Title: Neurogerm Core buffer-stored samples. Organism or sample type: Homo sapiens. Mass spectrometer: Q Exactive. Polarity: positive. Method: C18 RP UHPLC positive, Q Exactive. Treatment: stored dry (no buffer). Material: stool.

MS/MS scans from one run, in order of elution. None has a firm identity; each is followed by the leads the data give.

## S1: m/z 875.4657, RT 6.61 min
strong (>30%): 140.053 [C7H10NS+] 171.095 [C8H15N2S+] 197.074 268.147 285.196 [C18H25N2O+] 296.142
medium (5-30%): 120.081 [C8H10N+] 250.159 392.233 580.332
Call: [M+H]+ of C46H66N8O5S2, probably CC(C)c1nc(CN(C)C(=O)NC(C(=O)NC(Cc2ccccc2)CC(O)C(Cc2ccccc2)NC(=O)C(NC(=O)N(C)Cc2csc(C(C)C)n2)C(C)C)C(C)C)cs1. Class: Carboxylic acids and derivatives.
Structure candidates for C46H66N8O5S2 [M+H]+, most likely first: CC(C)c1nc(CN(C)C(=O)NC(C(=O)NC(Cc2ccccc2)CC(O)C(Cc2ccccc2)NC(=O)C(NC(=O)N(C)Cc2csc(C(C)C)n2)C(C)C)C(C)C)cs1 0.73; not listed 0.27

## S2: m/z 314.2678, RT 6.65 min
strong (>30%): 81.070 [C6H9+] 95.085 [C7H11+] 149.060 261.221 [C18H29O+ (2 H2O + NH3 lost)] 279.231 [C18H31O2+ (H2O + NH3 lost)]
medium (5-30%): 67.055 [C5H7+] 93.070 [C7H9+] 109.101 [C8H13+] 121.101 [C9H13+] 123.117 [C9H15+]
Call: C18H36NO3+; most likely C18H32O3 as [M+NH4]+. No structure assigned.

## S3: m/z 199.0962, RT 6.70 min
strong (>30%): 73.065 [C4H9O+] 81.034 [C5H5O+] 95.049 [C6H7O+] 109.028 [C6H5O2+ (C4H10O2 lost)] 113.060 [C6H9O2+ (C4H6O2 lost)] 141.055 [C7H9O3+ (C3H6O lost)] 199.096 [precursor]
medium (5-30%): 74.097 87.044 [C4H7O2+] 158.154
Call: Ion formula probably C10H15O4+.
